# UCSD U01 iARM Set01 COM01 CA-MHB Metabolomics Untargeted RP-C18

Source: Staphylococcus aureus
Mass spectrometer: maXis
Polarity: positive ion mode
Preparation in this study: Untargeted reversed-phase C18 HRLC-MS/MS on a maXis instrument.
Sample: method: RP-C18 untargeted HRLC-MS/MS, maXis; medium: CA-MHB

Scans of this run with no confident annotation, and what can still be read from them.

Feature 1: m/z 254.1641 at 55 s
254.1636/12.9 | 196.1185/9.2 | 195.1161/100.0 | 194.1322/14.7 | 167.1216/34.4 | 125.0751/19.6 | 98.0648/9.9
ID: Ion formula probably C11H20N5O2+. A better scan would help confirm this. Much of the strong signal is not assigned to this ion.

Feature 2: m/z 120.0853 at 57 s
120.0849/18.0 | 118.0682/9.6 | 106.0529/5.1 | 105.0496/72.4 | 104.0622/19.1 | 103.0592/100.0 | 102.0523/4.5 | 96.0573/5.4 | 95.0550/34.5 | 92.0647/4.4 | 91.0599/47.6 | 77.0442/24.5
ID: Ion formula probably C5H14NS+. The call may need more than this one scan. Much of the strong signal is not assigned to this ion.

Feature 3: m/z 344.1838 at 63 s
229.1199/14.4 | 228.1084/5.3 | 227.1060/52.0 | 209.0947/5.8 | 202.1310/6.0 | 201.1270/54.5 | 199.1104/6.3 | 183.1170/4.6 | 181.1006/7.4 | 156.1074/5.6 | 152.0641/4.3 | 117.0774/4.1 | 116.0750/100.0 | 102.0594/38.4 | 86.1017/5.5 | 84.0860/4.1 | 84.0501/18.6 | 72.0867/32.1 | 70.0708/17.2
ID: Ion formula probably C15H26N3O6+. Much of the strong signal is not assigned to this ion.

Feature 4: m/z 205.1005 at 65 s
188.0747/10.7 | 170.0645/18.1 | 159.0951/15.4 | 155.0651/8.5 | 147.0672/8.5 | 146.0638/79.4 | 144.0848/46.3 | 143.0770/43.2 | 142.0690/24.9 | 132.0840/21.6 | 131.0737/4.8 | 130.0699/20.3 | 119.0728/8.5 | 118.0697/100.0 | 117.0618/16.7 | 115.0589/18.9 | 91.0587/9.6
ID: Ion C11H13N2O2+, likely [M+H]+ of C11H12N2O2; structure open. Much of the strong signal is not assigned to this ion.

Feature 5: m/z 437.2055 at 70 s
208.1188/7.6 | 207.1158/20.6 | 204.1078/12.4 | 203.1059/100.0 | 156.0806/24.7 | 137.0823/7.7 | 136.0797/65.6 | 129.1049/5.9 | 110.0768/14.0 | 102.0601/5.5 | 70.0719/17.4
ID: Ion C20H29N4O7+, likely [M+H]+ of C20H28N4O7; structure open. Likely class: Polypeptides. A better scan would help confirm this.
Peak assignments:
  156.0806: C11H10N+
  203.1059: C13H15O2+
  207.1158: C16H15+
Candidates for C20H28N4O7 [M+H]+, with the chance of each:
  CC(NC(=O)C(N)Cc1ccc(O)cc1)C(=O)N1CCCC1C(=O)NC(CO)C(=O)O (in silico), p=12%
  CC(N)C(=O)NC(Cc1ccc(O)cc1)C(=O)N1CCCC1C(=O)NC(CO)C(=O)O (in silico), p=3%
  something else, p=85%

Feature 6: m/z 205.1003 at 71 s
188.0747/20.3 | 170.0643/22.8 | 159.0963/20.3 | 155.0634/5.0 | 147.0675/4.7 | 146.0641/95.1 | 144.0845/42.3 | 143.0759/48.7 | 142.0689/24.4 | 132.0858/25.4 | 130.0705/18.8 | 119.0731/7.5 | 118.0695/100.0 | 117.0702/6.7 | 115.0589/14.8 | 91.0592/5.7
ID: Ion C11H13N2O2+, likely [M+H]+ of C11H12N2O2; structure open. Much of the strong signal is not assigned to this ion.

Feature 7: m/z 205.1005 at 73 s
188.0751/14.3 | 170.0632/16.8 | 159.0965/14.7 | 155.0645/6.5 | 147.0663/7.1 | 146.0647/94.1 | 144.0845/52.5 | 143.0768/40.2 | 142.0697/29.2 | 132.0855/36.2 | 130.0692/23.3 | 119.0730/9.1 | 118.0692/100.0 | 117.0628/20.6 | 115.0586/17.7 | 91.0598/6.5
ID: Ion C11H13N2O2+, likely [M+H]+ of C11H12N2O2; structure open. Much of the strong signal is not assigned to this ion.

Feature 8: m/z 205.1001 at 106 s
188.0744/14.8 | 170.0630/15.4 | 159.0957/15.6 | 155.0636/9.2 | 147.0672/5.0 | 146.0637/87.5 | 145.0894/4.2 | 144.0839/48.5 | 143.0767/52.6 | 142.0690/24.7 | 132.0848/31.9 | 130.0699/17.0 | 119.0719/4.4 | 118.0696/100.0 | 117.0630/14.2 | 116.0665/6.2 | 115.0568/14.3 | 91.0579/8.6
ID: Ion C11H13N2O2+, likely [M+H]+ of C11H12N2O2; structure open. Much of the strong signal is not assigned to this ion.

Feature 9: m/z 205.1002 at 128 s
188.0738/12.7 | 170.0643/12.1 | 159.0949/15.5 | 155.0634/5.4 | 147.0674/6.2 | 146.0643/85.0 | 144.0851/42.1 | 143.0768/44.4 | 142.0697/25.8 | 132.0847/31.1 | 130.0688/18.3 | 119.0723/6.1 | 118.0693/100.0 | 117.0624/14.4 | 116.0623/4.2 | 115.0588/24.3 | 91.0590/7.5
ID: Ion C11H13N2O2+, likely [M+H]+ of C11H12N2O2; structure open. Much of the strong signal is not assigned to this ion.

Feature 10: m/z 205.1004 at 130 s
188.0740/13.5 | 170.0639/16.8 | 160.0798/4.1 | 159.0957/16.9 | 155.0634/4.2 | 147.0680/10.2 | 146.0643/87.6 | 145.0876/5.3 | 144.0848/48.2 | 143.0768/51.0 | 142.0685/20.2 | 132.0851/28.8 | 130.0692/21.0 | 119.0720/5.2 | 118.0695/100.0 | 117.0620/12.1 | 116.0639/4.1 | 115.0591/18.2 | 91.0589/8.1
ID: Ion C11H13N2O2+, likely [M+H]+ of C11H12N2O2; structure open. Much of the strong signal is not assigned to this ion.

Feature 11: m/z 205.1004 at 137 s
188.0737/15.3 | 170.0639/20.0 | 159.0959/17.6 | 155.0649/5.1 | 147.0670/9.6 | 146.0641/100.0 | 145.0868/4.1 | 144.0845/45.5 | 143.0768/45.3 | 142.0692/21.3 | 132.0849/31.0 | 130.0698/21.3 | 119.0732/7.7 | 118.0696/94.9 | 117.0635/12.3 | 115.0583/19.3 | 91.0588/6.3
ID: Ion C11H13N2O2+, likely [M+H]+ of C11H12N2O2; structure open. Much of the strong signal is not assigned to this ion.

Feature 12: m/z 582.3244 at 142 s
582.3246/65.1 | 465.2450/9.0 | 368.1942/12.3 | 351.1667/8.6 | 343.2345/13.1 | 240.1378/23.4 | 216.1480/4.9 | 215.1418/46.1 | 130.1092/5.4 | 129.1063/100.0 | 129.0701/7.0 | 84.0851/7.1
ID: Ion C26H44N7O8+, likely [M+H]+ of C26H43N7O8; structure open.

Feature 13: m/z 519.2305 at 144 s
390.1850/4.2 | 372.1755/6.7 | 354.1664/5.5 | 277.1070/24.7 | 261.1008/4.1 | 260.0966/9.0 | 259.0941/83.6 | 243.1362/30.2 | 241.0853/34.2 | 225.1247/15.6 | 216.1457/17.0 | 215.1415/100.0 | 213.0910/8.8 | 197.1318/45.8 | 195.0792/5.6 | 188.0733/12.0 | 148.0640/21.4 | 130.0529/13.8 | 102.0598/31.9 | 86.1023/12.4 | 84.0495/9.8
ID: Ion C21H35N4O11+, likely [M+H]+ of C21H34N4O11; structure open. Likely class: Polypeptides. A better scan would help confirm this.
Peak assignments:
  197.1318: C15H17+
  213.0910: C14H13O2+
  225.1247: C11H17N2O3+
  241.0853: C15H13O3+
  259.0941: C10H15N2O6+
  354.1664: C16H24N3O6+
  372.1755: C16H26N3O7+
Candidates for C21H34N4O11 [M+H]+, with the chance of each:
  CC(C)CC(NC(=O)C(N)CCC(=O)O)C(=O)NC(CCC(=O)O)C(=O)NC(CCC(=O)O)C(=O)O (in silico), p=13%
  something else, p=87%

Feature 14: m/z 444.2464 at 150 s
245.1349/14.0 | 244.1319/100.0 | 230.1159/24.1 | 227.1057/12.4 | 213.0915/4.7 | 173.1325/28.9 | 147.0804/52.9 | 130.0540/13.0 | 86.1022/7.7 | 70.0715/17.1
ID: Ion C19H34N5O7+, likely [M+H]+ of C19H33N5O7; structure open. A better scan would help confirm this.
Peak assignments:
  147.0804: C10H11O+
  173.1325: C13H17+
  213.0915: C14H13O2+
  227.1057: C15H15O2+

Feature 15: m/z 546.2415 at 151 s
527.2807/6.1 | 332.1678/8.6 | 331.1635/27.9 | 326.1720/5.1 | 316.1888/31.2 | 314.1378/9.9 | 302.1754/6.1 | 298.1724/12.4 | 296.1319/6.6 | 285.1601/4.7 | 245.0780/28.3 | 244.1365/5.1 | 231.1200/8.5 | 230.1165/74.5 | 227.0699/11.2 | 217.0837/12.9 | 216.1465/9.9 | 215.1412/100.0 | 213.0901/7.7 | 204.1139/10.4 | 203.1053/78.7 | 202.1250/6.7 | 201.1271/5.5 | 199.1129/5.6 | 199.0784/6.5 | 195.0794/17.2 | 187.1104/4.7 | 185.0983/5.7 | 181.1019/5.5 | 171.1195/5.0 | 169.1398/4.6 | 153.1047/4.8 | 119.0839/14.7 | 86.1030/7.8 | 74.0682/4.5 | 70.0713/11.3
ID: Ion C22H36N5O11+, likely [M+H]+ of C22H35N5O11; structure open. A better scan would help confirm this.
Peak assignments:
  181.1019: C14H13+
  199.1129: C14H15O+
  201.1271: C14H17O+
  204.1139: C11H14N3O+
  213.0901: C14H13O2+
  217.0837: C8H13N2O5+
  227.0699: C14H11O3+
  245.0780: C9H13N2O6+
  285.1601: C17H21N2O2+
  298.1724: C9H24N5O6+
  302.1754: C18H24NO3+
  326.1720: C15H24N3O5+
Candidates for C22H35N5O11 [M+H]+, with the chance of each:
  CC(C)C(NC(=O)C(CCC(=O)O)NC(=O)C(N)CC(=O)O)C(=O)N1CCCC1C(=O)NC(CO)C(=O)O (in silico), p=11%
  CC(C)C(NC(=O)C(CC(=O)O)NC(=O)C(N)CCC(=O)O)C(=O)N1CCCC1C(=O)NC(CO)C(=O)O (in silico), p=3%
  something else, p=86%

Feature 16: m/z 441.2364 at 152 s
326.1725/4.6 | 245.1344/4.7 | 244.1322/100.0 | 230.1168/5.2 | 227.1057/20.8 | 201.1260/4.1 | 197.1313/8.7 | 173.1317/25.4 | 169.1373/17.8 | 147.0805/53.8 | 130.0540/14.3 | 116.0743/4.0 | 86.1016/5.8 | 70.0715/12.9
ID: Ion C20H33N4O7+, likely [M+H]+ of C20H32N4O7; structure open.
Peak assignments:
  147.0805: C10H11O+
  173.1317: C13H17+
  197.1313: C15H17+
  227.1057: C15H15O2+
  230.1168: C14H16NO2+
  326.1725: C15H24N3O5+
